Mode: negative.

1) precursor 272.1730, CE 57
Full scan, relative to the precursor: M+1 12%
(116.0709, 0.132) C5H10NO2-
(131.0820, 0.056) C5H11N2O2-
(133.8695, 0.040)
(140.0477, 0.042)
(186.1608, 0.285) C9H20N3O- (loss of C2H2N2O2)
(230.1503, 0.125) C10H20N3O3- (loss of CH2N2)
(255.1460, 0.114) C11H19N4O3- (loss of NH3)
(272.1729, 1.000) C11H22N5O3- (precursor)
Result: C11H22N5O3-; most likely C11H23N5O3 as [M-H]-. No structure assigned. Observed at 2.9 min.
Possible structures for C11H23N5O3 [M-H]- (probability): Arg-Val, CC(C)C(NC(=O)C(N)CCCNC(=N)N)C(=O)O (0.34); Valylarginine, CC(C)C(N)C(=O)NC(CCCNC(=N)N)C(=O)O (0.13); something else (0.53)

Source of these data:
MS platform: Thermo Q Exactive HF hybrid Orbitrap
Preparation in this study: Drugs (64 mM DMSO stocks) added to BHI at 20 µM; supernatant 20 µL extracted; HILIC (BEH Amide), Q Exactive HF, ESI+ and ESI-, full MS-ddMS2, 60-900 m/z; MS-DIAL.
Material: bacterial growth medium
Dose: 20 µM
Run type: medium control
Medium: Brain Heart Infusion
Sample metadata: factor: Flumazenil
Title: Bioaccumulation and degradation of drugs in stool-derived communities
